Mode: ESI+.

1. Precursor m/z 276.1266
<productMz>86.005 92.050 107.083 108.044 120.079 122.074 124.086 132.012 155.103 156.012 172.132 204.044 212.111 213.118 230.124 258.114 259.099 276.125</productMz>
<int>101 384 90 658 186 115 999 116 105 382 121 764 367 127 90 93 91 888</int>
<assignment>"C3H4NS+ (loss of C9H18O4)" "C6H6N+ (loss of C6H16O4S)" "" "C6H6NO+ (loss of C6H16O3S)" "" "" "" "" "" "" "C9H18NO2+ (loss of C3H4O2S)" "" "C11H18NOS+ (loss of CH2O2 + H2O)" "" "" "" "C12H19O4S+ (loss of NH3)" "C12H22NO4S+ precursor"</assignment>
Which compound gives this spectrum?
Tentative composition C12H22NO4S+. The call may need more than this one scan. (p = 0.52). It comes off at 2.8 min.
Candidates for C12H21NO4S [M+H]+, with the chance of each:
- 2-(7-carboxyheptyl)-1,3-thiazolidine-4-carboxylic acid, O=C(O)CCCCCCCC1NC(C(=O)O)CS1 (25%)
- something else (75%)

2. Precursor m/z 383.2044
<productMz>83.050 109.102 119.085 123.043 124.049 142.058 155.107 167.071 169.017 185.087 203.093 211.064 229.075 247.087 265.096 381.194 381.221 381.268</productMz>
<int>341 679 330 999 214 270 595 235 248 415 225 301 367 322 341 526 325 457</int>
<assignment>"C5H7O+" "C8H13+" "C9H11+" "C7H7O2+" "" "" "C9H15O2+" "" "" "" "C10H11N4O+ (loss of C6H16N2O4)" "" "" "" "C14H11N5O+•" "" "" ""</assignment>
Annotation?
Tentative composition C16H27N6O5+. The call may need more than this one scan. (p = 0.53). It comes off at 3.2 min.
Candidates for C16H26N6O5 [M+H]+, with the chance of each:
- PyroGlu-Pro-Arg, NC(N)=NCCCC(NC(=O)C1CCCN1C(=O)C1CCC(=O)N1)C(=O)O (21%)
- something else (79%)

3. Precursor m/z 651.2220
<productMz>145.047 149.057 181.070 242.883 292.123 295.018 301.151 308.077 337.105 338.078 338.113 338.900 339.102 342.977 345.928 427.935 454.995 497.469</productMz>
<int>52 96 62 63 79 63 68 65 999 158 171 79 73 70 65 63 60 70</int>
<assignment>"C4H10NaO4+" "C7H10NaO2+" "C6H13O6+" "" "" "" "" "" "" "C19H14O6+•" "C18H19NaO5+•" "" "" "" "" "" "" ""</assignment>
Which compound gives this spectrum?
Tentative composition C36H36NaO10+. A better scan would help confirm this. (p = 0.76). It comes off at 2.4 min.

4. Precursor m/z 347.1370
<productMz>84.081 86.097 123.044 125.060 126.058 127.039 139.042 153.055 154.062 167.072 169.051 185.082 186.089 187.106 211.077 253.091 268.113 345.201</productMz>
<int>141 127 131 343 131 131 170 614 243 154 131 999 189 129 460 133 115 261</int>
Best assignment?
Losses from the precursor: C6H12O6 to 167.072. Fragments with one fitting formula: 127.039 C6H7O3+, 125.060 C7H9O2+, 123.044 C7H7O2+, 84.081 C5H10N+. Formula: undetermined. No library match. It comes off at 2.7 min.

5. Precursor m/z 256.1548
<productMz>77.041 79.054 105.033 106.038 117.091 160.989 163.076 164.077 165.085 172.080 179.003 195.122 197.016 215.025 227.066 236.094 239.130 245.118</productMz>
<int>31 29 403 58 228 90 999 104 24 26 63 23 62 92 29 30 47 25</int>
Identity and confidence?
The ion is C13H22NO4+. This ion alone may not settle the call. It comes off at 3.6 min.

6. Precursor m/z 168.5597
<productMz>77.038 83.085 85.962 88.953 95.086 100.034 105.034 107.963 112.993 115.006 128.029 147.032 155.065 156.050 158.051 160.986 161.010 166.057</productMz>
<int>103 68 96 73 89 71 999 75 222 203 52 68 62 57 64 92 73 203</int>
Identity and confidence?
Formula: undetermined. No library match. It comes off at 3.6 min.

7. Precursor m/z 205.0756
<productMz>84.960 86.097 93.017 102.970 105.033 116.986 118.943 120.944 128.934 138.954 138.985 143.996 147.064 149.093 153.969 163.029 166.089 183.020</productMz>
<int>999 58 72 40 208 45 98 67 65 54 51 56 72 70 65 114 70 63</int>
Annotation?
Likely inorganic or metal-containing ion. (p = 0.80). It comes off at 1.9 min.

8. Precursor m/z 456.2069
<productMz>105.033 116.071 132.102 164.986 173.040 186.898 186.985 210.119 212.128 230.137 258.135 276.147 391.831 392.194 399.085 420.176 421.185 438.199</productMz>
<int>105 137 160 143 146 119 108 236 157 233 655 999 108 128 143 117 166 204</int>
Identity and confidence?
Tentative composition C18H34NO12+. A better scan would help confirm this. It comes off at 1.0 min.

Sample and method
Species: Homo sapiens
Mass spectrometer: maXis
Sample: material: stool; treatment: antibiotic use within <1 month; extract: 90% EtOH; clinical group: vaginal birth
Dataset: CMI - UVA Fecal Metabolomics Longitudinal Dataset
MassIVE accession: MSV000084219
